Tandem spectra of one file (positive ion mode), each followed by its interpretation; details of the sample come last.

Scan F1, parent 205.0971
144.0817 4 C10H10N+
146.0599 20 C9H8NO+
188.0707 100 C11H10NO2+
189.0740 12
205.0969 35 precursor
What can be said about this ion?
Likely Tryptophan, NC(Cc1c[nH]c2ccccc12)C(=O)O (C11H12N2O2, [M+H]+). Likely class: Indoles and derivatives. RT 83 s.
Candidates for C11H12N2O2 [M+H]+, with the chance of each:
Tryptophan, NC(Cc1c[nH]c2ccccc12)C(=O)O, p=84%
something else, p=16%

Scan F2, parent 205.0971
144.0808 5 C10H10N+
146.0595 26 C9H8NO+
188.0704 100 C11H10NO2+
189.0743 12
205.0970 24 precursor
What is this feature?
Likely Tryptophan, NC(Cc1c[nH]c2ccccc12)C(=O)O (C11H12N2O2, [M+H]+). Likely class: Indoles and derivatives. RT 85 s.
Candidates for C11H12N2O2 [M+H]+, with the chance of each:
Tryptophan, NC(Cc1c[nH]c2ccccc12)C(=O)O, p=84%
something else, p=16%

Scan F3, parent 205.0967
144.0800 5 C10H10N+
146.0597 16 C9H8NO+
170.0607 4 C11H8NO+
188.0708 100 C11H10NO2+
189.0741 14
205.0957 24 precursor
Annotation?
Likely Tryptophan, NC(Cc1c[nH]c2ccccc12)C(=O)O (C11H12N2O2, [M+H]+). Likely class: Indoles and derivatives. RT 86 s.
Candidates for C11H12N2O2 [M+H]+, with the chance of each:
Tryptophan, NC(Cc1c[nH]c2ccccc12)C(=O)O, p=84%
something else, p=16%

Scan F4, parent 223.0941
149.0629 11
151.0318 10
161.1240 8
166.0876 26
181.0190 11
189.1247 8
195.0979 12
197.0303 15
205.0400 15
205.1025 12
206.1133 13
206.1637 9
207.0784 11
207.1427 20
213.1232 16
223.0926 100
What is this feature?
Tentative composition C10H16NaO4+. This scan alone may not settle the call. Some main peaks are unassigned, so the spectrum may be mixed. RT 88 s.

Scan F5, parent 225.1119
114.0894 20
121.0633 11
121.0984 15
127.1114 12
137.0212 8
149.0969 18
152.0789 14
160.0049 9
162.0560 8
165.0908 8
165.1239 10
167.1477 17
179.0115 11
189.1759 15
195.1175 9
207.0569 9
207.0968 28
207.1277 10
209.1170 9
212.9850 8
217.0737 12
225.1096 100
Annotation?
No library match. No confident formula. Neutral losses: C2H4O2 to 165.0908. Small ions: 149.0969 C10H13O+. RT 90 s.

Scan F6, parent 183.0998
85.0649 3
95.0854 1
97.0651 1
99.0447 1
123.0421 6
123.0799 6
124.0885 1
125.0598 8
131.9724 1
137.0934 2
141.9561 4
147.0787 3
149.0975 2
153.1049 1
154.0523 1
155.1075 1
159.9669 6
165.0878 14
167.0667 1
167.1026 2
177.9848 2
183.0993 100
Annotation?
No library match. No confident formula. Neutral losses: 2 H2O to 147.0787, CH2O2 to 137.0934, C2H4O2 to 123.0799. Small ions: 95.0854 C7H11+. RT 92 s.

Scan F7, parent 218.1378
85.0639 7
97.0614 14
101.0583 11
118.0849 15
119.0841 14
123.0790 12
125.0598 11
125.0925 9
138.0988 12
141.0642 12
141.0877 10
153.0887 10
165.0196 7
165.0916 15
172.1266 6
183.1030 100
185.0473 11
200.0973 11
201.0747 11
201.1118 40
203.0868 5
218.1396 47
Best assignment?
Ion formula C10H20NO4+; adduct and structure open. This scan alone may not settle the call. RT 93 s.

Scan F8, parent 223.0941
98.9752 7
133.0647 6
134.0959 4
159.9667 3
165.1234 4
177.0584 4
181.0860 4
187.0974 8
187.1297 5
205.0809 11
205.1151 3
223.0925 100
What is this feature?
Tentative composition C10H16NaO4+. This scan alone may not settle the call. RT 94 s.

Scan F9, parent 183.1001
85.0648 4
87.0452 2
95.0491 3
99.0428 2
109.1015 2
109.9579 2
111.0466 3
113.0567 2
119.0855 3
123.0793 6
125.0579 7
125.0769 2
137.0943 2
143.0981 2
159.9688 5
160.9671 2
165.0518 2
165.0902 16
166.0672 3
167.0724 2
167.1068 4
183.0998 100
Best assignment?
Tentative composition C10H15O3+. RT 95 s.

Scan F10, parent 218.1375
125.0548 5
125.1021 6
127.0735 6
135.0755 6
137.0947 9 C9H13O+
139.0729 6
145.0528 4
155.1050 4
159.1031 5
165.0893 12
166.0951 6
171.1472 6
183.0659 11
183.1014 100 C10H15O3+
183.1326 5
185.1190 5
199.0949 6
201.1087 5
201.1330 5
218.1398 10 precursor
What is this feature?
C10H20NO4+; most likely C10H16O4 as [M+NH4]+. No structure assigned. This scan alone may not settle the call. RT 96 s.
Candidates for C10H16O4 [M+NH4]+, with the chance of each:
6,9-dioxo-decanoic acid, CC(=O)CCC(=O)CCCCC(=O)O, p=29%
2-[1-(carboxymethyl)cyclohexyl]acetic acid, O=C(O)CC1(CC(=O)O)CCCCC1, p=4%
something else, p=67%

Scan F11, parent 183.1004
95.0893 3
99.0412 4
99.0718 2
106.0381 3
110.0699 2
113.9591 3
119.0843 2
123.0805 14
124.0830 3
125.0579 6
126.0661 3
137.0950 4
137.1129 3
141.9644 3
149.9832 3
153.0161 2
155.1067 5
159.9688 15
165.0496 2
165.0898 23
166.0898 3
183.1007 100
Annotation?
Tentative composition C10H15O3+. RT 96 s.

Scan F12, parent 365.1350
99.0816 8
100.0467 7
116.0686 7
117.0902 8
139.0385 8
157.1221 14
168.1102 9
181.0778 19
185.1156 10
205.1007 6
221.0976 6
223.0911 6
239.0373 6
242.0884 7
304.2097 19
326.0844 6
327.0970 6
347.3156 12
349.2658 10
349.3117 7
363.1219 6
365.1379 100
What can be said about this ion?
Ion formula C20H22NaO5+; adduct and structure open. Another ion of the same compound would help confirm this. RT 97 s.

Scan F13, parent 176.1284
97.0620 9
99.0431 7 C5H7O2+
99.0784 6
101.0599 6 C5H9O2+
125.0978 4
141.0910 100 C8H13O2+
142.0970 14
149.9838 5
153.9582 5
154.9496 4
159.0651 6
159.1020 38 C8H15O3+
159.1426 6
159.9684 15
176.1277 5 precursor
What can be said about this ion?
C8H18NO3+; most likely C8H14O3 as [M+NH4]+. No structure assigned. This scan alone may not settle the call. RT 98 s.

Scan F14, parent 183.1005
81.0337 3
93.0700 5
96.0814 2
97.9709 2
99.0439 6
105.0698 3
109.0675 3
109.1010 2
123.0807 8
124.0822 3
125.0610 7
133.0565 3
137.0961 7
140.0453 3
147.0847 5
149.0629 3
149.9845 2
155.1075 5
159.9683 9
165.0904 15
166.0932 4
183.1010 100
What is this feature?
Ion formula C10H15O3+; adduct and structure open. RT 98 s.

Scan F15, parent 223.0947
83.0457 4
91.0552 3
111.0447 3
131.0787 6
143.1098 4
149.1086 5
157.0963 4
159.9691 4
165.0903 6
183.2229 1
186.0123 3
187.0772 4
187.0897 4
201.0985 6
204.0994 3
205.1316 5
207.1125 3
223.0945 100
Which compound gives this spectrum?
Tentative composition C10H16NaO4+. Another ion of the same compound would help confirm this. RT 99 s.

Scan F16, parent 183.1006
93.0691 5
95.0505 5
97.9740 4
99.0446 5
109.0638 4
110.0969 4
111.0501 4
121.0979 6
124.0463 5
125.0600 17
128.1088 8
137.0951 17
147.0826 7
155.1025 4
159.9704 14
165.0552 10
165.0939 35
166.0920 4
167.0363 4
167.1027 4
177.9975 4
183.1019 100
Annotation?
Tentative composition C10H15O3+. RT 99 s.

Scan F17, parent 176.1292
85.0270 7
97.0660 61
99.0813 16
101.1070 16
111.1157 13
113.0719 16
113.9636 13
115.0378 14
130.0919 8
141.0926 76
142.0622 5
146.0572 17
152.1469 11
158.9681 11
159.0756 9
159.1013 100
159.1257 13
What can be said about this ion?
Tentative composition C8H18NO3+. This scan alone may not settle the call. RT 101 s.

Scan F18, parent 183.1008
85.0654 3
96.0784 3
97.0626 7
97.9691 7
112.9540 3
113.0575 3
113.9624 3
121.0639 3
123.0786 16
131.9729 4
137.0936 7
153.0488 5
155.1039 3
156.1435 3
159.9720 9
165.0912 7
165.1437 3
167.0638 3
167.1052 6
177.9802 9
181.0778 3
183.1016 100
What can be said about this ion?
Ion formula C10H15O3+; adduct and structure open. RT 102 s.

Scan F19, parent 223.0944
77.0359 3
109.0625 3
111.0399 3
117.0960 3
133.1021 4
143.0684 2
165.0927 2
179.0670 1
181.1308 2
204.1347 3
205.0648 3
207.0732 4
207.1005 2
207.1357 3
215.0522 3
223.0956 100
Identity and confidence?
Tentative composition C10H16NaO4+. RT 103 s.

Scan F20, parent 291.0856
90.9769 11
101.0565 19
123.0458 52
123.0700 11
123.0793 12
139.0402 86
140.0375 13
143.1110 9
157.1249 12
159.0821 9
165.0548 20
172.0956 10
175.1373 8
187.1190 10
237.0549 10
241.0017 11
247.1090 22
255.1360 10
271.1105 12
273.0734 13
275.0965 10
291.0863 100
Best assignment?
Ion formula C15H15O6+; adduct and structure open. RT 103 s.

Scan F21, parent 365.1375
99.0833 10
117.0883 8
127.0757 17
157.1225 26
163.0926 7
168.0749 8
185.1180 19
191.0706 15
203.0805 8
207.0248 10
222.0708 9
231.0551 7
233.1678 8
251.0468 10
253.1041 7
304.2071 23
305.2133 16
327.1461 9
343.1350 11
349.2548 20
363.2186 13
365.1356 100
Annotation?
Tentative composition C20H22NaO5+. Another ion of the same compound would help confirm this. RT 103 s.

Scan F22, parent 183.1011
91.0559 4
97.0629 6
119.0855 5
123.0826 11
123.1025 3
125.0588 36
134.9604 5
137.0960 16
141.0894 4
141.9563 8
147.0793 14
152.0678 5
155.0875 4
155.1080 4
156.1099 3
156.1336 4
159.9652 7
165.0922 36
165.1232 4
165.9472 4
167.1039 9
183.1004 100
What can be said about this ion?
Ion formula C10H15O3+; adduct and structure open. This scan alone may not settle the call. RT 103 s.

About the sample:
Study organism: Homo sapiens
Instrument: maXis
Preparation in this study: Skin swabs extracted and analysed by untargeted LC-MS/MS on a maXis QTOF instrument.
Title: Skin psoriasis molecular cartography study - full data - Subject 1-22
Tags: Skin, Psoriasis
